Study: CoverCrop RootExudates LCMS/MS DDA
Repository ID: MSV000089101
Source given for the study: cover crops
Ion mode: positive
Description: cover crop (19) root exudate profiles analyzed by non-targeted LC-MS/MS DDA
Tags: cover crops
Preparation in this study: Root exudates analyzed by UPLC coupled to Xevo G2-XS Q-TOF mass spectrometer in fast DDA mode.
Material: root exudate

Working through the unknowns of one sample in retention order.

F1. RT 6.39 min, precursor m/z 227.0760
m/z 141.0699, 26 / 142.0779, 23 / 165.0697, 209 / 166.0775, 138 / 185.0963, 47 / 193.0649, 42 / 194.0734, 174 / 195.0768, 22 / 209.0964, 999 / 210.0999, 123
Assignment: Probably not a sample metabolite as such: calcium adduct ion, CaC13H15O+. Estimated probability 0.52.

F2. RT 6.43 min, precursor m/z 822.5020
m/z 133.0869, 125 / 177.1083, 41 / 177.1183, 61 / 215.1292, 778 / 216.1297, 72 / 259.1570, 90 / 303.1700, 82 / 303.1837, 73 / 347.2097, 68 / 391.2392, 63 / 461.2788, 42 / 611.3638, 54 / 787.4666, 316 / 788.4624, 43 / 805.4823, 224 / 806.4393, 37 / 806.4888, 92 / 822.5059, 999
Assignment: C37H76NO18+; most likely C37H72O18 as [M+NH4]+. No structure assigned. Estimated probability 0.87.
Peak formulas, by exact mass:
  133.0869: C6H13O3+
  215.1292: C11H19O4+
  391.2392: C30H31+
  787.4666: C37H71O17+
  788.4624: C36H70NO17+
  805.4823: C37H73O18+
  822.5059: C37H76NO18+ (precursor)
Candidates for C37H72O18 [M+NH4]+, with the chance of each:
  O=C(O)CCCCCCCC(=O)OCCOCCOCCOCCOCCOCCOCCOCCOCCOCCOCCOCCOCCOCCO (in silico) (0.19)
  something else (0.81)

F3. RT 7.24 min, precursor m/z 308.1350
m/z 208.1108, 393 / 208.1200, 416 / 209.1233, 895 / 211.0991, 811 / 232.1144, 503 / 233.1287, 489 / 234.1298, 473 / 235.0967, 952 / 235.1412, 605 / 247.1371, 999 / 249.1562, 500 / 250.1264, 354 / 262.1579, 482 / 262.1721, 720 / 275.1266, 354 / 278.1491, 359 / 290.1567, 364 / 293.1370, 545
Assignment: Best ion formula, uncertain: C12H22NO8+. The call may need more than this one scan. Some main peaks are unassigned, so the spectrum may be mixed.

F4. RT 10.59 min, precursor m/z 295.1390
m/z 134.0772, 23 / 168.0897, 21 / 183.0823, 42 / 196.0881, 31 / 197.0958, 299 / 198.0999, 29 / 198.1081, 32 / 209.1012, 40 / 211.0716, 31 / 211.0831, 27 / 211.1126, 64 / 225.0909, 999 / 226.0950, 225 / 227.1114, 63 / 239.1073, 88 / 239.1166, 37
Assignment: Probably not a sample metabolite as such: calcium adduct ion, CaC11H27O6+. Estimated probability 0.52.

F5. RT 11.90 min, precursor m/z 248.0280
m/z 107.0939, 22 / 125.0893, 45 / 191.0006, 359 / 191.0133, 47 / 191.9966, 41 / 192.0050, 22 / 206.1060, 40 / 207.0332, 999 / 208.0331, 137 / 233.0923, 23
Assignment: Reads as siloxane background ion. Estimated probability 0.95.

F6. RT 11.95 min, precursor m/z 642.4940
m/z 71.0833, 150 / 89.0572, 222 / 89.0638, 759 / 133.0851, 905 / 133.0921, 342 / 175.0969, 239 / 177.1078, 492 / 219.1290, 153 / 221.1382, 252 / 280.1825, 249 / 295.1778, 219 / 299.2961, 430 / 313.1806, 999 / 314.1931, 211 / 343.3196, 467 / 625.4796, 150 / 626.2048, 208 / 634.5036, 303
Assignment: Best ion formula, uncertain: C36H68NO8+. Estimated probability 0.60.
Peak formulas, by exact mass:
  175.0969: C8H15O4+
  299.2961: C19H39O2+
  313.1806: C20H25O3+
  343.3196: C21H43O3+

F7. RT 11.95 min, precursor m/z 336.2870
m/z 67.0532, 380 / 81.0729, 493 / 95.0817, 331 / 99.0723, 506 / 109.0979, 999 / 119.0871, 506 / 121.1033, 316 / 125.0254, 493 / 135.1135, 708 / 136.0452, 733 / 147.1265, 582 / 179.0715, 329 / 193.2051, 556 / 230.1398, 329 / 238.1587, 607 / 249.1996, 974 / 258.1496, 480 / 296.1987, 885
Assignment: Best ion formula, uncertain: C21H38NO2+. This scan alone may not settle the call.

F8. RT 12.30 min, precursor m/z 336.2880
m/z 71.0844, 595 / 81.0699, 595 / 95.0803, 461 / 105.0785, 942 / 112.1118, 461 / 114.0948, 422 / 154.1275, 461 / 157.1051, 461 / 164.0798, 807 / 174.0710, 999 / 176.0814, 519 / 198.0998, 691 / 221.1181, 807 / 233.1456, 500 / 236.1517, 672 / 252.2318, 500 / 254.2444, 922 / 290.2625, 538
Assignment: Best ion formula, uncertain: C21H38NO2+. This scan alone may not settle the call.

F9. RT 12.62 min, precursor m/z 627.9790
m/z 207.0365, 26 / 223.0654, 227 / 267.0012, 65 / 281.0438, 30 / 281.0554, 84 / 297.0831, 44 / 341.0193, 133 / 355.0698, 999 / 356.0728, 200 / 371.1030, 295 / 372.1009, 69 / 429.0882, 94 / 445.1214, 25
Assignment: Reads as siloxane background ion. Estimated probability 0.95.

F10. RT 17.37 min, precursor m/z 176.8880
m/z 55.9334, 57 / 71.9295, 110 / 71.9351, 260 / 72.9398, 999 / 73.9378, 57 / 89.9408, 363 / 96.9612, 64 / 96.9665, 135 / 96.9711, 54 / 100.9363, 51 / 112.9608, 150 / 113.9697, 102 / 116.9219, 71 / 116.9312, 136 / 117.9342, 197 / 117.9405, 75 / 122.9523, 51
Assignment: Reads as inorganic or metal-containing ion. Estimated probability 0.65.
